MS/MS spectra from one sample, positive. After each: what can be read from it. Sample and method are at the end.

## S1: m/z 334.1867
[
'95.086': 257 "C7H11+"
'97.065': 874 "C6H9O+"
'99.044': 673 "C5H7O2+"
'101.060': 511 "C5H9O2+"
'109.065': 259 "C7H9O+"
'111.044': 209 "C6H7O2+"
'113.060': 376 "C6H9O2+"
'115.076': 578 "C6H11O2+"
'123.080': 197 "C8H11O+"
'131.070': 443 "C6H11O3+"
'135.080': 166 "C9H11O+"
'149.061': 177 "C9H9O2+"
'157.087': 307 "C8H13O3+"
'161.858': 157
'169.086': 490 "C9H13O3+"
'202.012': 170
'215.128': 999 "C11H19O4+"
'316.191': 333
'316.222': 215
]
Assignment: Ion formula probably C15H28NO7+. The call may need more than this one scan. Confidence 0.81. Elutes at 771 s.

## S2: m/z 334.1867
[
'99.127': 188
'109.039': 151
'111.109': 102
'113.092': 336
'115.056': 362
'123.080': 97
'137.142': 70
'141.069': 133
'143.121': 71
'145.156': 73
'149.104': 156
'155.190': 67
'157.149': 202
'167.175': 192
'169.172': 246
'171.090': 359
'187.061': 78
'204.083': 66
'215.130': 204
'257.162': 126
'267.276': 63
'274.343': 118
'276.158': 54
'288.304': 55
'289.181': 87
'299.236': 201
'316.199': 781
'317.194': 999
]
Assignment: Small ions: 141.069 C11H9+, 109.039 C5H5N2O+. Elutes at 771 s.

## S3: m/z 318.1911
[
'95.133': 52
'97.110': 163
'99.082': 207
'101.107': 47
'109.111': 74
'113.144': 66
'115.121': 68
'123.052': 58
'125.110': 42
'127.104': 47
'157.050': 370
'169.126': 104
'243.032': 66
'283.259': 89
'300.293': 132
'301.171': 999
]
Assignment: Composition C15H28NO6+; not identified further. A better scan would help confirm this. Some main peaks are unassigned, so the spectrum may be mixed. Elutes at 777 s.

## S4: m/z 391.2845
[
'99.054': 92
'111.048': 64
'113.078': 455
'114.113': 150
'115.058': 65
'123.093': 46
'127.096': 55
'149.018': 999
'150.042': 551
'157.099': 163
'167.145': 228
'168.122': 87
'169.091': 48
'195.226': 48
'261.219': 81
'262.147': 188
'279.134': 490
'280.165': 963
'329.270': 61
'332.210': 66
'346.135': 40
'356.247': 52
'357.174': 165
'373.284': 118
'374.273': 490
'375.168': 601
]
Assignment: Ion formula probably C24H39O4+. Some main peaks are unassigned, so the spectrum may be mixed. Elutes at 781 s.

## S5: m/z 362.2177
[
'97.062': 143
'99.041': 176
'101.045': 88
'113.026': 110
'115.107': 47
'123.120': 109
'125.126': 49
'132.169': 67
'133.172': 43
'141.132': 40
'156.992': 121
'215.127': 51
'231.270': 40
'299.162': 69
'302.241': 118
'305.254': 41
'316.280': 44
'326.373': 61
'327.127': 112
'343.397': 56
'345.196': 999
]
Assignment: Composition C17H32NO7+; not identified further. A better scan would help confirm this. Elutes at 785 s.

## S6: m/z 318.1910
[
'95.086': 70 "C7H11+"
'97.065': 421 "C6H9O+"
'99.044': 999 "C5H7O2+"
'101.060': 131 "C5H9O2+"
'109.065': 50 "C7H9O+"
'111.044': 57 "C6H7O2+"
'113.060': 86 "C6H9O2+"
'115.075': 336 "C6H11O2+"
'123.080': 73 "C8H11O+"
'125.060': 43 "C7H9O2+"
'141.091': 92 "C8H13O2+"
'157.086': 397 "C8H13O3+"
'165.091': 43 "C10H13O2+"
'169.086': 60 "C9H13O3+"
'318.191': 76 "C15H28NO6+ precursor"
]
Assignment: C15H28NO6+; most likely C15H24O6 as [M+NH4]+. No structure assigned. Confidence 0.87. Elutes at 785 s.
Structure candidates for C15H24O6 [M+NH4]+, most likely first: CC=COC1C(C2COC(C)(C)O2)OC2OC(C)(C)OC21, p=11%; something else, p=89%

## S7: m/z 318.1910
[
'97.087': 107
'99.084': 196
'101.136': 47
'109.082': 62
'113.047': 77
'115.082': 78
'125.116': 51
'127.123': 42
'157.105': 342
'169.164': 83
'243.148': 69
'283.263': 114
'301.166': 999 "C15H25O6+"
]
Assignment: Ion formula probably C15H28NO6+. A better scan would help confirm this. Confidence 0.69. Elutes at 786 s.

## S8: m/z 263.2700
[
'104.992': 142
'132.139': 999 "C7H18NO+"
'245.154': 67
'245.227': 101
]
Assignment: Ion formula probably C14H35N2O2+. Confidence 0.74. Elutes at 786 s.

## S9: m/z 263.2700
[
'132.139': 999 "C7H18NO+"
'245.174': 250
]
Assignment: Ion formula probably C14H35N2O2+. A better scan would help confirm this. Confidence 0.73. Elutes at 787 s.

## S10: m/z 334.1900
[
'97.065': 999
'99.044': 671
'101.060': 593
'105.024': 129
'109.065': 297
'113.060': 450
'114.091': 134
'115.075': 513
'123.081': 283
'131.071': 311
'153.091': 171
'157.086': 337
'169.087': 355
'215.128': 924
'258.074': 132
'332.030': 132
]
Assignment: Small ions: 113.060 C6H9O2+. Elutes at 789 s.

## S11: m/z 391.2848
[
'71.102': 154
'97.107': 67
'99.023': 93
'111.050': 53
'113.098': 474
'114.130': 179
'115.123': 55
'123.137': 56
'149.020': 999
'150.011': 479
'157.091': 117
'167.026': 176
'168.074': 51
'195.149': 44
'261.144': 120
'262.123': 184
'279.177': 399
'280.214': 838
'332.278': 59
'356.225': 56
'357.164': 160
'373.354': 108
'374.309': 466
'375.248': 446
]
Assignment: Ion formula probably C24H39O4+. Some main peaks are unassigned, so the spectrum may be mixed. Elutes at 791 s.

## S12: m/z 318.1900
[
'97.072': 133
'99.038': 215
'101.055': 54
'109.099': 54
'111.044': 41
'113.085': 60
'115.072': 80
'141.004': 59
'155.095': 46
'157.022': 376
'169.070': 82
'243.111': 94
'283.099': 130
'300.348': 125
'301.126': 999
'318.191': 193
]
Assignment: Composition C15H28NO6+; not identified further. A better scan would help confirm this. Some main peaks are unassigned, so the spectrum may be mixed. Elutes at 795 s.

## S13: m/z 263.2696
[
'104.992': 131
'132.139': 999 "C7H18NO+"
'245.155': 59
'245.227': 122
]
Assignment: Ion formula probably C14H35N2O2+. Confidence 0.74. Elutes at 796 s.

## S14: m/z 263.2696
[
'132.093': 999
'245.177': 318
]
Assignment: Ion formula probably C14H35N2O2+. A better scan would help confirm this. Elutes at 796 s.

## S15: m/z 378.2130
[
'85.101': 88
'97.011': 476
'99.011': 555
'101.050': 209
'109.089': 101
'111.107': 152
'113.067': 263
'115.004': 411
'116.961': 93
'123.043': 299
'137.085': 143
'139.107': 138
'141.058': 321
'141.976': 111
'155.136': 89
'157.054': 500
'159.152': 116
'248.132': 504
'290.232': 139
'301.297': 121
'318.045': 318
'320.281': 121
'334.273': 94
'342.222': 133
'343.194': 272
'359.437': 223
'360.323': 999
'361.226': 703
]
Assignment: Ion formula probably C17H32NO8+. A better scan would help confirm this. Elutes at 798 s.

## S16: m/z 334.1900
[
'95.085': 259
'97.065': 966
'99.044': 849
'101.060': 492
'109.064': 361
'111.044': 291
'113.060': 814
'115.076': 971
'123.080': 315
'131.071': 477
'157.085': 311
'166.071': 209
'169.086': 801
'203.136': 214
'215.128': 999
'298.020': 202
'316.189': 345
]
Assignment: Small ions: 131.071 C6H11O3+, 113.060 C6H9O2+, 95.085 C7H11+. Elutes at 798 s.

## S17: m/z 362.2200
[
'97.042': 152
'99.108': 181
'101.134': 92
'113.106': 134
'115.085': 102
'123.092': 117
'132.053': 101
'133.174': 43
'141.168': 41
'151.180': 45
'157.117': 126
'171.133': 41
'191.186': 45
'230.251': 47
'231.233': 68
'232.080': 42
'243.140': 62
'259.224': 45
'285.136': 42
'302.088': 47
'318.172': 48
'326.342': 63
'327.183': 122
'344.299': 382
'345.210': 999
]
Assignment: Precursor loses H2O + NH3 to 327.183. Small ions: 123.092 C7H11N2+. Elutes at 803 s.

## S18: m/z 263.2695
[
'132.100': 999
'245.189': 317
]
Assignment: Ion formula probably C14H35N2O2+. A better scan would help confirm this. Elutes at 805 s.

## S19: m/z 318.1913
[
'99.081': 190 "C6H11O+"
'109.077': 65
'113.125': 60
'115.080': 64
'125.154': 42
'141.178': 49
'157.044': 303
'169.094': 106
'243.110': 71
'283.184': 101
'301.190': 999
]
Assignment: Composition C15H28NO6+; not identified further. A better scan would help confirm this. Confidence 0.97. Elutes at 806 s.

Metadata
Organism: Homo sapiens
Acquired on: LTQ Velos ETD
Study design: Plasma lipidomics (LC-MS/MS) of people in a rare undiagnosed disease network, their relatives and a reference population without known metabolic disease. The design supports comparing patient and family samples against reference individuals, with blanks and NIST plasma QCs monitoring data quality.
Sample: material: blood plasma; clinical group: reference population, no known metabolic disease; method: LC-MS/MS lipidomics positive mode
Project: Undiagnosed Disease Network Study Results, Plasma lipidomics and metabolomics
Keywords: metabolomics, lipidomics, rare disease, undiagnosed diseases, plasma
